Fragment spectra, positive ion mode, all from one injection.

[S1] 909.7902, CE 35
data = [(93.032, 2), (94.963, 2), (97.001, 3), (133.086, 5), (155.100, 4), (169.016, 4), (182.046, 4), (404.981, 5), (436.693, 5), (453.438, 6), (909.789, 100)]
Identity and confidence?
The ion is C57H106NaO6+. A better scan would help confirm this. The spectrum may be mixed. Elutes at 13.5 min.

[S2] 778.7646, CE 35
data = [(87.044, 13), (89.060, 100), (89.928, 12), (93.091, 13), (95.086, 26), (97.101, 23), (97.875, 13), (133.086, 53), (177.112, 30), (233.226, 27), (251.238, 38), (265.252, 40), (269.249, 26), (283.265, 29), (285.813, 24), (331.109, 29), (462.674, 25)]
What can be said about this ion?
Fragments with one fitting formula: 97.101 C7H13+, 95.086 C7H11+, 89.060 C4H9O2+, 87.044 C4H7O2+. Often a marker: 89.060 (polyethylene glycol unit); isomers are possible. The spectrum may be mixed. Elutes at 13.5 min.

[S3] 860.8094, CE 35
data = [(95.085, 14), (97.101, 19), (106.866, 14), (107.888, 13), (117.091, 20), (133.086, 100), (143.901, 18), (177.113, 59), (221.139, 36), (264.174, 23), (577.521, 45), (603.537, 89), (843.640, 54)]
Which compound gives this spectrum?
Assigned ions: 603.537 C39H71O4+, 577.521 C37H69O4+, 117.091 C6H13O2+. Tentative composition C55H106NO5+. Estimated probability 0.59. Elutes at 13.5 min.

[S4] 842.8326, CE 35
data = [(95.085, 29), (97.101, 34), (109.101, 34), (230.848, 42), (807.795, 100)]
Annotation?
Tentative composition C56H108NO3+. A better scan would help confirm this. Estimated probability 0.78. Elutes at 13.5 min.

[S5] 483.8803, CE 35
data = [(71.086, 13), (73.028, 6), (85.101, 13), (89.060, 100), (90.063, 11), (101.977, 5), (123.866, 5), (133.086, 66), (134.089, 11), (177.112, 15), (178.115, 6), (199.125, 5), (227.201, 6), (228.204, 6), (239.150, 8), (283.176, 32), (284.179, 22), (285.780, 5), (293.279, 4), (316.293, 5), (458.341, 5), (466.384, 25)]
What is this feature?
Fragments with one fitting formula: 89.060 C4H9O2+, 85.101 C6H13+, 73.028 C3H5O2+, 71.086 C5H11+. Often a marker: 89.060 (polyethylene glycol unit); isomers are possible. The spectrum may be mixed. Elutes at 13.5 min.

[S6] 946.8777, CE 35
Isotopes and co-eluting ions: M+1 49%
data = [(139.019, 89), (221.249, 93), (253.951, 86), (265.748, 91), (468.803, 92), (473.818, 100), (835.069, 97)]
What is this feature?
Tentative composition C60H116NO6+. A better scan would help confirm this. Much of the strong signal is not assigned to this ion. Elutes at 13.5 min.

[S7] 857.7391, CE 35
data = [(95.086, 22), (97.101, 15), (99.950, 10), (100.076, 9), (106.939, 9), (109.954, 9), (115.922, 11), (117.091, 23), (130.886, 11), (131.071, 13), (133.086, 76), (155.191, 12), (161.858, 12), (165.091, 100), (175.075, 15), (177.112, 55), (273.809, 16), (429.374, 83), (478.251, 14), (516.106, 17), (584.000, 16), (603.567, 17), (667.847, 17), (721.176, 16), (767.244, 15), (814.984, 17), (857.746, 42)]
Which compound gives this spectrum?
Tentative composition C58H97O4+. This ion alone may not settle the call. Estimated probability 0.75. The spectrum may be mixed. Elutes at 13.5 min.

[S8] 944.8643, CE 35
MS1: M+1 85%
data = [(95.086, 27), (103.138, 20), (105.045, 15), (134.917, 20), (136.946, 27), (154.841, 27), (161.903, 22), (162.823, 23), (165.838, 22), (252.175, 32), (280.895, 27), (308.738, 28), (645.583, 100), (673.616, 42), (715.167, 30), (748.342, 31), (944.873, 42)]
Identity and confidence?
Fragments: 645.583 C42H77O4+, 252.175 C18H22N+, 95.086 C7H11+. Tentative composition C60H114NO6+. Much of the strong signal is not assigned to this ion. Elutes at 13.5 min.

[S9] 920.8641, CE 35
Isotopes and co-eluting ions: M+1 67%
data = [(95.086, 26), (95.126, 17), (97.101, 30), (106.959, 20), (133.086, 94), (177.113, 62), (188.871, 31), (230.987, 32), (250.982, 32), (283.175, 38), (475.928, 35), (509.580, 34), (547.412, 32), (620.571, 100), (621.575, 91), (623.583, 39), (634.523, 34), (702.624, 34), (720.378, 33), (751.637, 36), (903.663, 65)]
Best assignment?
The ion is C58H114NO6+. A better scan would help confirm this. Elutes at 13.5 min.

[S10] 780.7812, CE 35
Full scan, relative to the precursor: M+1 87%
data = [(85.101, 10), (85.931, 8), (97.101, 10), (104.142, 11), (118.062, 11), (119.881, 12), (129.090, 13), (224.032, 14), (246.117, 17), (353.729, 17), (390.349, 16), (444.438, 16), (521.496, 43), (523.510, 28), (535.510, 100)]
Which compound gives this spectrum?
Tentative composition C50H102NO4+. A better scan would help confirm this. Much of the strong signal is not assigned to this ion. Elutes at 13.5 min.

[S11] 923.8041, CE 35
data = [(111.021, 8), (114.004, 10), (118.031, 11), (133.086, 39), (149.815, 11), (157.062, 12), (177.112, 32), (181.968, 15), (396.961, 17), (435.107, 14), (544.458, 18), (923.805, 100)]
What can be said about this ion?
The ion is C58H108NaO6+. This ion alone may not settle the call. Elutes at 13.6 min.

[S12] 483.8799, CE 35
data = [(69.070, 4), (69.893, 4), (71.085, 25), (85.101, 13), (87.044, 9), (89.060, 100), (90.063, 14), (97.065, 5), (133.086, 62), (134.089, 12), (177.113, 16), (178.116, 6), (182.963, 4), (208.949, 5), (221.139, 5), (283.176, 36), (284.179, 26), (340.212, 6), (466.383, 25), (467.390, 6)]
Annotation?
Fragments with one fitting formula: 89.060 C4H9O2+, 87.044 C4H7O2+, 85.101 C6H13+, 71.085 C5H11+. Often a marker: 89.060 (polyethylene glycol unit); isomers are possible. The spectrum may be mixed. Elutes at 13.6 min.

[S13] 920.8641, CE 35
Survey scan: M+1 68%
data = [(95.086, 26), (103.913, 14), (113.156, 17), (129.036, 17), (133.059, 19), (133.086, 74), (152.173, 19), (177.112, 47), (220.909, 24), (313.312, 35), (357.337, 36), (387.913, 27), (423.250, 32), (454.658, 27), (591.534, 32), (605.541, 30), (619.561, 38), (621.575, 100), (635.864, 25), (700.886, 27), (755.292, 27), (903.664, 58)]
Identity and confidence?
Main product ions: 591.534 C38H71O4+, 357.337 C22H45O3+, 95.086 C7H11+. Tentative composition C58H114NO6+. Elutes at 13.6 min.

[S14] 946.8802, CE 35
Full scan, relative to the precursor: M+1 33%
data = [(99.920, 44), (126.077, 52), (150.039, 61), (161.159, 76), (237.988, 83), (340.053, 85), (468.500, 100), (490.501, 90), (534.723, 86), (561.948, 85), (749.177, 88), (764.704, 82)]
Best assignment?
The ion is C60H116NO6+. A better scan would help confirm this. Much of the strong signal is not assigned to this ion. Elutes at 13.6 min.

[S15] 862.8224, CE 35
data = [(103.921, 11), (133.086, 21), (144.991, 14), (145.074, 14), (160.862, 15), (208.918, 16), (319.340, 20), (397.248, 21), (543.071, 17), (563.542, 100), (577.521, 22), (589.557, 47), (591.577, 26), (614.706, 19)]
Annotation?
Assigned ions: 589.557 C39H73O3+, 577.521 C37H69O4+, 563.542 C37H71O3+. Tentative composition C55H108NO5+. Elutes at 13.6 min.

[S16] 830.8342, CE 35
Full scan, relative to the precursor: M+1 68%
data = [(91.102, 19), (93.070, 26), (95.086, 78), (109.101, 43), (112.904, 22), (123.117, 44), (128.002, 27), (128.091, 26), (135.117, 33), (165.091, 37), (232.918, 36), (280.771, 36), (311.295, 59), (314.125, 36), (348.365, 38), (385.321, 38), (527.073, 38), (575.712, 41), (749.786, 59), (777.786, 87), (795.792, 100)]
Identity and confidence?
Fragments with one fitting formula: 135.117 C10H15+, 123.117 C9H15+, 109.101 C8H13+, 95.086 C7H11+, 93.070 C7H9+. Elutes at 13.6 min.

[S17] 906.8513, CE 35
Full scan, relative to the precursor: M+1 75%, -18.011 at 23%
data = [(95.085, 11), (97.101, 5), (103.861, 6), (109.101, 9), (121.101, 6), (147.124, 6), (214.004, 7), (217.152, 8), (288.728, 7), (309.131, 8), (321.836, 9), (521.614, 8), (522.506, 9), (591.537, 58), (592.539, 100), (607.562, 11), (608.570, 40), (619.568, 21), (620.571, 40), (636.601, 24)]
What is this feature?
Fragment formulas: 619.568 C40H75O4+, 591.537 C38H71O4+, 95.085 C7H11+. The ion is C57H112NO6+. Elutes at 13.6 min.

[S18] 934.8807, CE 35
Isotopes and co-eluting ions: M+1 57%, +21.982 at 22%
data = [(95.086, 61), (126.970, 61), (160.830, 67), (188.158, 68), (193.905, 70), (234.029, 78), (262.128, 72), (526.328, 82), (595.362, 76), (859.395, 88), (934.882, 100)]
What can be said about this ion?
Main product ions: 262.128 C11H20NO6+, 95.086 C7H11+. Tentative composition C59H116NO6+. Much of the strong signal is not assigned to this ion. Elutes at 13.6 min.

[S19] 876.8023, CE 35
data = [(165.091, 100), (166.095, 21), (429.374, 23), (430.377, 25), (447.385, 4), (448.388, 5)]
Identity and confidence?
Tentative composition C55H106NO6+. Elutes at 13.6 min.

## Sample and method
Species: Homo sapiens
Acquired on: Obitrap ID-X Tribrid
Sample: material: tibial bone; clinical group: deceased body donor; time: 219 days post-mortem; method: reversed-phase C18, positive ESI, lipidomics; decomposition stage: Skeletonised
Dataset: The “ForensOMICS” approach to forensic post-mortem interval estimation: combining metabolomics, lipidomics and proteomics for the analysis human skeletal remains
